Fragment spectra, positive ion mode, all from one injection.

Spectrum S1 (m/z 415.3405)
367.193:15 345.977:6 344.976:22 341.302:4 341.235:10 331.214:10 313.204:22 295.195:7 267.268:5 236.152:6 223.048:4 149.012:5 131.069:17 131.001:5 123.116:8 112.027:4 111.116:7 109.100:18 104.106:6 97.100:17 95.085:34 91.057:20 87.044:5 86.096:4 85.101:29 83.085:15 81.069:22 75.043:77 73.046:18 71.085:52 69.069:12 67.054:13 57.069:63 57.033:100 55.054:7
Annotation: C24H47O5+; most likely C24H46O5 as [M+H]+. No structure assigned. Confidence 0.93. Observed at 841 s.
Fragment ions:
- 55.054: C4H7+
- 57.033: C3H5O+
- 57.069: C4H9+
- 67.054: C5H7+
- 69.069: C5H9+
- 71.085: C5H11+
- 75.043: C3H7O2+
- 81.069: C6H9+
- 83.085: C6H11+
- 85.101: C6H13+
- 87.044: C4H7O2+
- 95.085: C7H11+
- 97.100: C7H13+
- 109.100: C8H13+
- 111.116: C8H15+
- 123.116: C9H15+
- 131.069: C6H11O3+
- 341.302: C21H41O3+ (loss of C3H6O2)

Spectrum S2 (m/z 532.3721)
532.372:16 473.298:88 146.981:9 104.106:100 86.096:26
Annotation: Likely the lipid LPC O-18:0 (C26H56NO6P, [M+Na]+). Confidence 0.84. Observed at 841 s.
Fragment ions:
- 86.096: C5H12N+
- 104.106: C5H14NO+
- 146.981: C2H5NaO4P+
- 473.298: C23H47NaO6P+ (loss of C3H9N)
- 532.372: C26H56NNaO6P+ (precursor)

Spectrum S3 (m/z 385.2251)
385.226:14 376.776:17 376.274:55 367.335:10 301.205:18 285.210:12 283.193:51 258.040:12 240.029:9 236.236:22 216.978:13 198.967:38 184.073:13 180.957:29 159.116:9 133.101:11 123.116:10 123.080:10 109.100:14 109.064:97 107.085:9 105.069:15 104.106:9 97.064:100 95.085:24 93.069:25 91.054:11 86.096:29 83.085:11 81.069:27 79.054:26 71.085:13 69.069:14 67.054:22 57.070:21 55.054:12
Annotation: By mass alone: 159.116 C12H15+, 133.101 C10H13+, 123.116 C9H15+, 123.080 C8H11O+, 109.100 C8H13+, 109.064 C7H9O+, 107.085 C8H11+, 105.069 C8H9+, 104.106 C5H14NO+, 97.064 C6H9O+, 95.085 C7H11+, 93.069 C7H9+, 91.054 C7H7+, 86.096 C5H12N+, 83.085 C6H11+, 81.069 C6H9+, 79.054 C6H7+, 71.085 C5H11+, 69.069 C5H9+, 67.054 C5H7+, 57.070 C4H9+, 55.054 C4H7+. Formula: undetermined. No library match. Observed at 842 s.

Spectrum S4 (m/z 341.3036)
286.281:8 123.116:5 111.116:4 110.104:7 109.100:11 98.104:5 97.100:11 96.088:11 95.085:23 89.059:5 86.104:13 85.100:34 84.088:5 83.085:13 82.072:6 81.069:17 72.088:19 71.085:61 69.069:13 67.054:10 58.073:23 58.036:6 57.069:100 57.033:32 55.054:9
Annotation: Likely the lipid MG 18:0 (C21H42O4, [M+H-H2O]+). Confidence 0.79. Observed at 842 s.
Fragment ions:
- 55.054: C4H7+
- 57.033: C3H5O+
- 57.069: C4H9+
- 67.054: C5H7+
- 69.069: C5H9+
- 71.085: C5H11+
- 81.069: C6H9+
- 83.085: C6H11+
- 85.100: C6H13+
- 95.085: C7H11+
- 97.100: C7H13+
- 109.100: C8H13+
- 111.116: C8H15+
- 123.116: C9H15+

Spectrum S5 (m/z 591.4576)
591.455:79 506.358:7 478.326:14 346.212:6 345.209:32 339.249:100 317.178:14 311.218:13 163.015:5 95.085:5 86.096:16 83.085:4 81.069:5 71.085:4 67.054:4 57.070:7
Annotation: By mass alone: 86.096 C5H12N+, 81.069 C6H9+, 57.070 C4H9+. Formula: undetermined. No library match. Observed at 842 s.

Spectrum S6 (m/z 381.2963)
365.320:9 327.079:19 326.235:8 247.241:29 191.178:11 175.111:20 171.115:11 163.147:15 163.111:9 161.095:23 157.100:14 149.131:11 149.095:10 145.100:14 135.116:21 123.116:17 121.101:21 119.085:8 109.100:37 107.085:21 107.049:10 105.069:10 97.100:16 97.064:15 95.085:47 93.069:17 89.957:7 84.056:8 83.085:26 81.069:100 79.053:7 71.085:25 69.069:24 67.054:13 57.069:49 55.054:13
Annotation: Likely the lipid MG 18:0 (C21H42O4, [M+Na]+). Another ion of the same compound would help confirm this. Confidence 0.80. Observed at 843 s.
Fragment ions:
- 55.054: C4H7+
- 57.069: C4H9+
- 67.054: C5H7+
- 69.069: C5H9+
- 71.085: C5H11+
- 79.053: C6H7+
- 81.069: C6H9+
- 83.085: C6H11+
- 93.069: C7H9+
- 95.085: C7H11+
- 97.064: C6H9O+
- 97.100: C7H13+
- 105.069: C8H9+
- 107.049: C7H7O+
- 107.085: C8H11+
- 109.100: C8H13+
- 119.085: C9H11+
- 121.101: C9H13+
- 123.116: C9H15+
- 135.116: C10H15+
- 145.100: C11H13+
- 149.095: C10H13O+
- 149.131: C11H17+
- 163.111: C11H15O+
- 163.147: C12H19+
- 191.178: C14H23+
- 247.241: C18H31+

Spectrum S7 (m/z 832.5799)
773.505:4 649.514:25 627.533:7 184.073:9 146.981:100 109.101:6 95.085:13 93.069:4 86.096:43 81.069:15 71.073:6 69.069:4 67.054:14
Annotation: C46H84NNaO8P+; most likely C46H84NO8P as [M+Na]+. No structure assigned. Confidence 0.84. Observed at 844 s.
Fragment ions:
- 67.054: C5H7+
- 69.069: C5H9+
- 81.069: C6H9+
- 86.096: C5H12N+
- 93.069: C7H9+
- 95.085: C7H11+
- 109.101: C8H13+
- 146.981: C2H5NaO4P+
- 773.505: C43H75NaO8P+ (loss of C3H9N)

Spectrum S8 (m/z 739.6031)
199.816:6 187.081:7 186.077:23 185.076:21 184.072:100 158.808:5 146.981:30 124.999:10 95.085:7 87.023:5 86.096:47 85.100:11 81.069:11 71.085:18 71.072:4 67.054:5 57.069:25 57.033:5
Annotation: By mass alone: 95.085 C7H11+, 86.096 C5H12N+, 85.100 C6H13+, 81.069 C6H9+, 71.085 C5H11+, 67.054 C5H7+, 57.069 C4H9+, 57.033 C3H5O+. Formula: undetermined. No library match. Observed at 844 s.

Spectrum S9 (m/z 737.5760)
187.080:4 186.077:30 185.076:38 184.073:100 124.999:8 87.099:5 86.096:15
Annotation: By mass alone: 86.096 C5H12N+. Tentative formulas, best first: C39H82N2O8P+ (84% of fragment height). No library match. Observed at 845 s.

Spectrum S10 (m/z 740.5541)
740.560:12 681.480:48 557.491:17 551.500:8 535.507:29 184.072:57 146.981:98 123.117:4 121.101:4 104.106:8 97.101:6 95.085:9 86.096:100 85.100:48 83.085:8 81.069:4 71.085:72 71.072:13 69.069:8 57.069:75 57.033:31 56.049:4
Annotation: Likely the lipid PC O-32:1 (C40H80NO7P, [M+Na]+). Confidence 0.88. Observed at 845 s.
Fragment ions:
- 56.049: C3H6N+
- 57.033: C3H5O+
- 57.069: C4H9+
- 69.069: C5H9+
- 71.085: C5H11+
- 81.069: C6H9+
- 83.085: C6H11+
- 85.100: C6H13+
- 86.096: C5H12N+
- 95.085: C7H11+
- 97.101: C7H13+
- 104.106: C5H14NO+
- 121.101: C9H13+
- 123.117: C9H15+
- 146.981: C2H5NaO4P+
- 535.507: C38H65N+•
- 551.500: C35H67O4+
- 557.491: C37H65O3+
- 681.480: C37H71NaO7P+ (loss of C3H9N)
- 740.560: C40H80NNaO7P+ (precursor)

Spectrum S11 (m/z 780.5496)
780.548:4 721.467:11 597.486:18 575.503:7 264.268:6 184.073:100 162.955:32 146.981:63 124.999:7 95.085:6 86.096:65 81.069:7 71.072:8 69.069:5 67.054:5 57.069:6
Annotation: Tentatively the lipid PC 36:5 (C44H78NO8P, [M+H]+). Confidence 0.67. Observed at 845 s.
Fragment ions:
- 57.069: C4H9+
- 67.054: C5H7+
- 69.069: C5H9+
- 81.069: C6H9+
- 86.096: C5H12N+
- 95.085: C7H11+
- 124.999: C2H6O4P+
- 184.073: C5H15NO4P+
- 780.548: C44H79NO8P+ (precursor)

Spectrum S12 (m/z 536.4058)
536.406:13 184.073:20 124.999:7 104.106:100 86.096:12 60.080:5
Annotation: Likely the lipid LPC O-20:1 (C28H58NO6P, [M+H]+). Confidence 0.87. Observed at 846 s.
Fragment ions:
- 60.080: C3H10N+
- 86.096: C5H12N+
- 104.106: C5H14NO+
- 124.999: C2H6O4P+
- 184.073: C5H15NO4P+
- 536.406: C28H59NO6P+ (precursor)

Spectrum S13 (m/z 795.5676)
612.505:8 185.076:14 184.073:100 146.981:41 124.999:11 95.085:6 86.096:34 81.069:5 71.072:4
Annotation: Best ion formula, uncertain: C43H82NNaO8P+. The selected precursor is its M+1 isotope peak. Confidence 0.66. Observed at 846 s.

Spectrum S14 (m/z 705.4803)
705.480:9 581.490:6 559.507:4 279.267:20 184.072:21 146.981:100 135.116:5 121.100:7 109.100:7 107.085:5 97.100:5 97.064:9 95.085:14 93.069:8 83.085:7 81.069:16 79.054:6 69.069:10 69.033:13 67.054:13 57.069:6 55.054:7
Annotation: Best ion formula, uncertain: C39H71NaO7P+. Another ion of the same compound would help confirm this. Confidence 0.57. Observed at 846 s.
Fragment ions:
- 55.054: C4H7+
- 57.069: C4H9+
- 67.054: C5H7+
- 69.033: C4H5O+
- 69.069: C5H9+
- 79.054: C6H7+
- 81.069: C6H9+
- 83.085: C6H11+
- 93.069: C7H9+
- 95.085: C7H11+
- 97.064: C6H9O+
- 97.100: C7H13+
- 107.085: C8H11+
- 109.100: C8H13+
- 121.100: C9H13+
- 135.116: C10H15+
- 146.981: C2H5NaO4P+
- 184.072: C9H12O4+•
- 279.267: C19H35O+
- 705.480: C39H71NaO7P+ (precursor)

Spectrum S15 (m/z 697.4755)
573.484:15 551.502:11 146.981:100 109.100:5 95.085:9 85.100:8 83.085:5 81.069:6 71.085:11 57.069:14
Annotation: Best ion formula, uncertain: C37H71NaO8P+. Confidence 0.61. Observed at 846 s.
Structure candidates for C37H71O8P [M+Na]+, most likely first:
- CCCCCCCCCCCCCCCC(=O)OCC(COP1(=O)OCCO1)OC(=O)CCCCCCCCCCCCCCC, p=0.49
- something else, p=0.51
Fragment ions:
- 57.069: C4H9+
- 71.085: C5H11+
- 81.069: C6H9+
- 83.085: C6H11+
- 85.100: C6H13+
- 95.085: C7H11+
- 109.100: C8H13+
- 146.981: C2H5NaO4P+

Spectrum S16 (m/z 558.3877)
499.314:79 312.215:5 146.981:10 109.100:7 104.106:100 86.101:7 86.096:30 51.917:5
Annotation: C28H58NNaO6P+; most likely C28H58NO6P as [M+Na]+. No structure assigned. Confidence 0.99. Observed at 846 s.
Fragment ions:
- 86.096: C5H12N+
- 104.106: C5H14NO+
- 109.100: C8H13+
- 146.981: C2H5NaO4P+

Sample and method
Source: Homo sapiens
Instrument: Orbitrap Fusion Lumos
Sample metadata: extract: cold ethanol protein precipitation; material: plasma (NIST SRM 1950); method: C18 HSS T3, positive mode
Title: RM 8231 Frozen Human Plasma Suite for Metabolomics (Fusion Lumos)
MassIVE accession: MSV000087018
